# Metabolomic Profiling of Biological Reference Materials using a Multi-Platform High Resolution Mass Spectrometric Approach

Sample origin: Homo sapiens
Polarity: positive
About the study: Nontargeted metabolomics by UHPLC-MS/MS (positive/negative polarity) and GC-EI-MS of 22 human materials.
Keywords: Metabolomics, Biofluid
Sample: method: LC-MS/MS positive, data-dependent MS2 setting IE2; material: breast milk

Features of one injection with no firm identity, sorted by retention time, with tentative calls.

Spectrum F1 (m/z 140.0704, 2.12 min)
94.0650 34 C6H8N+ (CH2O2 lost)
96.0442 8 C5H6NO+ (C2H4O lost)
98.0601 8 C5H8NO+ (C2H2O lost)
111.9682 8
112.0758 16 C6H10NO+ (CO lost)
116.9721 11
122.0313 8
122.0599 54 C7H8NO+ (H2O lost)
138.0549 69
140.0704 100 precursor
Interpretation: Ion formula C7H10NO2+; adduct and structure open. Confidence 1.00.

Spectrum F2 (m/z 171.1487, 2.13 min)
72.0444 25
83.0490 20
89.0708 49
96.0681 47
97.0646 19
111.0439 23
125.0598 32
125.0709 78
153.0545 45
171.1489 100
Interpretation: Ion formula probably C9H19N2O+.

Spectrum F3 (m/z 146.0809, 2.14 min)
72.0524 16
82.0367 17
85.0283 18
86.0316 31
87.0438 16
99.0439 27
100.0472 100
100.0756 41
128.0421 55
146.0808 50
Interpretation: C6H12NO3+; most likely C6H11NO3 as [M+H]+. No structure assigned.

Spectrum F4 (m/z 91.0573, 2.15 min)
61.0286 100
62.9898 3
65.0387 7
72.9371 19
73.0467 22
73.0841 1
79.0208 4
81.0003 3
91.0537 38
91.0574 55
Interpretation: Losses from the precursor: H2O to 73.0467.

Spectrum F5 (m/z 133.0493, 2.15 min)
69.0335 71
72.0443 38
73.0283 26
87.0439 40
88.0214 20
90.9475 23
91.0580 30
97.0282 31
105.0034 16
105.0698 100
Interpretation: C5H9O4+; most likely C5H8O4 as [M+H]+. No structure assigned.

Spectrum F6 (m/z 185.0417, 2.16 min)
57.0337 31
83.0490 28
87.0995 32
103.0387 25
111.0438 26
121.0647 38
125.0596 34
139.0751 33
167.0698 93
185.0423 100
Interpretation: Ion formula probably C6H10NaO5+.

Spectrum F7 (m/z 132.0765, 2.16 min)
55.9347 10
60.0809 4 C3H10N+ (CN2O2 lost)
72.9371 23
73.0284 19 C3H5O2+ (CH5N3 lost)
86.0962 14
90.0548 100 C3H8NO2+ (CH2N2 lost)
90.9474 15
108.9580 4
113.9635 11
132.0764 76 precursor
Interpretation: [M+H]+ of C4H9N3O2, probably Creatine, CN(CC(=O)O)C(=N)N. Confidence 0.84.
Structure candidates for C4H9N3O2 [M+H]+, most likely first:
- Creatine, CN(CC(=O)O)C(=N)N (84%)
- something else (16%)

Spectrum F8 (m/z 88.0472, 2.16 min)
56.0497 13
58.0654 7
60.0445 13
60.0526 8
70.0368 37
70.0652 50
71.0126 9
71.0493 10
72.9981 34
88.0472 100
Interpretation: Losses from the precursor: H2O to 70.0368, CO to 60.0526.

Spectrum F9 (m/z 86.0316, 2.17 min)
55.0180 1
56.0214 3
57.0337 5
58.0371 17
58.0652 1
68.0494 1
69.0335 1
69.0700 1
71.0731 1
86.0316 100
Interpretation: Ion formula C4H5O2+; adduct and structure open. What was isolated is the M+1 isotope of that ion.

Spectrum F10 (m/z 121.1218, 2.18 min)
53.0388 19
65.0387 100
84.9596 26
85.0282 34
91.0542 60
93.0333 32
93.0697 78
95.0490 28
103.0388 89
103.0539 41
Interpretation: Ion formula C6H17O2+; adduct and structure open. This ion alone may not settle the call.

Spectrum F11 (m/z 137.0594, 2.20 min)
67.0543 8 C5H7+ (C3H2O2 lost)
79.0541 13 C6H7+ (C2H2O2 lost)
81.0698 83 C6H9+ (C2O2 lost)
90.9474 6
91.0540 22 C7H7+ (CH2O2 lost)
95.0490 9 C6H7O+ (C2H2O lost)
95.0854 59
109.0647 24 C7H9O+ (CO lost)
119.0489 13 C8H7O+ (H2O lost)
137.0595 100 precursor
Interpretation: C8H9O2+; most likely C8H8O2 as [M+H]+. No structure assigned. Confidence 0.80.

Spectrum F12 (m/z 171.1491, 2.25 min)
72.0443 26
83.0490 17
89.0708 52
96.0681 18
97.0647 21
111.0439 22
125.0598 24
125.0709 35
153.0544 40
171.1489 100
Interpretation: Ion formula probably C9H19N2O+.

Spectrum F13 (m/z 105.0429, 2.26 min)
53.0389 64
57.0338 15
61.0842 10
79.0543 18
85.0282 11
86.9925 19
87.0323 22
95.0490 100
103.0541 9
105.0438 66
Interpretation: Losses from the precursor: H2O to 87.0323. Fragments with one fitting formula: 57.0338 C3H5O+, 53.0389 C4H5+.

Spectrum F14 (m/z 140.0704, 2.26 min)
69.0336 5 C4H5O+ (C3H5NO lost)
94.0651 48 C6H8N+ (CH2O2 lost)
98.0599 8 C5H8NO+ (C2H2O lost)
111.9680 8
112.0757 18 C6H10NO+ (CO lost)
116.9718 7
122.0312 12
122.0599 53 C7H8NO+ (H2O lost)
138.0549 83
140.0703 100 precursor
Interpretation: Ion formula C7H10NO2+; adduct and structure open. Confidence 1.00.

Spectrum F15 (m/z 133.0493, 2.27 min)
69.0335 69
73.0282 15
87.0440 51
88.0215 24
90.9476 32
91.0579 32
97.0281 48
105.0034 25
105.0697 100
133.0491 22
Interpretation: C5H9O4+; most likely C5H8O4 as [M+H]+. No structure assigned.

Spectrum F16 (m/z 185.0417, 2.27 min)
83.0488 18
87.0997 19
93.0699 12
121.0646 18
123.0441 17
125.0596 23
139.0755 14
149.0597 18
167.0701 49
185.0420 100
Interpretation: Ion formula probably C6H10NaO5+.

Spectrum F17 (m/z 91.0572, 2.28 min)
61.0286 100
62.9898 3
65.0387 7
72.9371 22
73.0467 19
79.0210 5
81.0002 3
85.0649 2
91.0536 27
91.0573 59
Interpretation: Losses from the precursor: H2O to 73.0467.

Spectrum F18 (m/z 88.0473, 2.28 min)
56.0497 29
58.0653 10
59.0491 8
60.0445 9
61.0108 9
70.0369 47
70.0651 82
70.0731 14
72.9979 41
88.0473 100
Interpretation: Losses from the precursor: H2O to 70.0369.

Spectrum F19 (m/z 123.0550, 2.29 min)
53.0388 3 C4H5+ (C2H2N2O lost)
55.0181 7 C3H3O+ (C3H4N2 lost)
65.0386 2 C5H5+ (CH2N2O lost)
67.0543 21 C5H7+ (CN2O lost)
79.0540 3
80.0493 9 C5H6N+ (HNCO lost)
81.0334 4 C5H5O+ (CH2N2 lost)
95.0490 28
96.0443 3 C5H6NO+ (HCN lost)
123.0550 100 precursor
Interpretation: Ion formula C6H7N2O+; adduct and structure open. Likely class: Pyridines and derivatives. Confidence 1.00.

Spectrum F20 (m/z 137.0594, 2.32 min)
67.0542 9 C5H7+ (C3H2O2 lost)
79.0541 11 C6H7+ (C2H2O2 lost)
81.0698 87 C6H9+ (C2O2 lost)
90.9475 10
91.0541 21 C7H7+ (CH2O2 lost)
95.0490 8 C6H7O+ (C2H2O lost)
95.0854 64
109.0647 24 C7H9O+ (CO lost)
119.0489 12 C8H7O+ (H2O lost)
137.0596 100 precursor
Interpretation: C8H9O2+; most likely C8H8O2 as [M+H]+. No structure assigned. Confidence 0.80.

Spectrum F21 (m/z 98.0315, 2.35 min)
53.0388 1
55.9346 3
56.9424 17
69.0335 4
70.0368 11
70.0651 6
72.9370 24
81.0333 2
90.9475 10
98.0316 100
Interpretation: Losses from the precursor: CO to 70.0368.

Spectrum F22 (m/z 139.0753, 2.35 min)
55.0545 18 C4H7+ (C4H4O2 lost)
65.0386 19 C5H5+ (C3H6O2 lost)
68.9970 19 C3HO2+ (C5H10 lost)
83.0490 36 C5H7O+ (C3H4O lost)
93.0697 31 C7H9+ (CH2O2 lost)
95.0489 19 C6H7O+ (C2H4O lost)
111.0439 58 C6H7O2+ (C2H4 lost)
121.0282 100
121.0644 23 C8H9O+ (H2O lost)
139.0751 63 precursor
Interpretation: Ion formula C8H11O2+; adduct and structure open. Confidence 1.00.

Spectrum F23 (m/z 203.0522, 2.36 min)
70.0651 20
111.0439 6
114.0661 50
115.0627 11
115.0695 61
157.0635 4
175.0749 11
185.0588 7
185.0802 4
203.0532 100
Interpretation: Not annotated.

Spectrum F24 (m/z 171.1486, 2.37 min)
72.0443 26 C3H6NO+ (C6H13N lost)
83.0490 11 C5H7O+ (C4H12N2 lost)
85.0281 8
89.0707 54 C3H9N2O+ (C6H10 lost)
97.0646 13 C6H9O+ (C3H10N2 lost)
111.0438 13
125.0594 18
125.0706 14
153.0543 29
171.1488 100 precursor
Interpretation: [M+H]+ of C9H18N2O; a weak lead is 3-Cyclohexyl-1,1-dimethylurea, CN(C)C(=O)NC1CCCCC1 or something close to it. Confidence 0.50.
Structure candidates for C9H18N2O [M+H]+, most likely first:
- 3-Cyclohexyl-1,1-dimethylurea, CN(C)C(=O)NC1CCCCC1 (19%)
- something else (81%)

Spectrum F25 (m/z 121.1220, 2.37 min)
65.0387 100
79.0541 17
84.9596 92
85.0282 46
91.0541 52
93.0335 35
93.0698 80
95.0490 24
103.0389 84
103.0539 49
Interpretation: Ion formula C6H17O2+; adduct and structure open. This ion alone may not settle the call.

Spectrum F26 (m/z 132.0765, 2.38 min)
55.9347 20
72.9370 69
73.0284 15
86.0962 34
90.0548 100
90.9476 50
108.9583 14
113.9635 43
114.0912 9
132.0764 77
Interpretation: [M+H]+ of C4H9N3O2, probably Creatine, CN(CC(=O)O)C(=N)N.

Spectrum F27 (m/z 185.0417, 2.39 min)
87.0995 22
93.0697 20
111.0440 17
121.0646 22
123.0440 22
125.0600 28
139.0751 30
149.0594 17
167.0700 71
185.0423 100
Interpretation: Ion formula probably C6H10NaO5+.

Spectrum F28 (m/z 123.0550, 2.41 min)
53.0389 6 C4H5+ (C2H2N2O lost)
55.0181 13 C3H3O+ (C3H4N2 lost)
65.0387 5 C5H5+ (CH2N2O lost)
67.0543 47 C5H7+ (CN2O lost)
79.0541 8
80.0493 10 C5H6N+ (HNCO lost)
81.0335 7 C5H5O+ (CH2N2 lost)
95.0490 57
95.0854 5
123.0550 100 precursor
Interpretation: Ion formula C6H7N2O+; adduct and structure open. Likely class: Pyridines and derivatives. Confidence 1.00.

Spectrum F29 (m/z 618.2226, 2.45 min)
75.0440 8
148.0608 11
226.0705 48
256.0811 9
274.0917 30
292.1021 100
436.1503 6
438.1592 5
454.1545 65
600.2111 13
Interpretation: Losses from the precursor: H2O to 600.2111. Fragments with one fitting formula: 75.0440 C3H7O2+.

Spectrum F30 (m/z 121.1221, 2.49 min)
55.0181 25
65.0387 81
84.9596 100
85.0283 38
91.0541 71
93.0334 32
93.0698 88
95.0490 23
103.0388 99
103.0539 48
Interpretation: Ion formula C6H17O2+; adduct and structure open. This ion alone may not settle the call.

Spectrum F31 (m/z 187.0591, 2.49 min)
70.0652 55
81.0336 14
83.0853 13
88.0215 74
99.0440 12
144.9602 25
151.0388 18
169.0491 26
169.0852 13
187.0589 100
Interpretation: Losses from the precursor: H2O to 169.0491, 2 H2O to 151.0388. Fragments with one fitting formula: 99.0440 C5H7O2+, 83.0853 C6H11+, 81.0336 C5H5O+.

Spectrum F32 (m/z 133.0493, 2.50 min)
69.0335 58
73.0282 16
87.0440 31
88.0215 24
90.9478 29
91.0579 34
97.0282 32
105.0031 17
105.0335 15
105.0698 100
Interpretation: C5H9O4+; most likely C5H8O4 as [M+H]+. No structure assigned.

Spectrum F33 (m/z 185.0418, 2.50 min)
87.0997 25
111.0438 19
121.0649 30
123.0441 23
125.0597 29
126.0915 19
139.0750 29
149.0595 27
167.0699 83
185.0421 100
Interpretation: Ion formula probably C6H10NaO5+.

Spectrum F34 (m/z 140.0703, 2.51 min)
70.9418 6
94.0650 42 C6H8N+ (CH2O2 lost)
111.9681 13
112.0473 6
112.0755 13 C6H10NO+ (CO lost)
116.9718 9
122.0314 11
122.0599 60 C7H8NO+ (H2O lost)
138.0548 77
140.0703 100 precursor
Interpretation: Ion formula C7H10NO2+; adduct and structure open. Confidence 0.93.
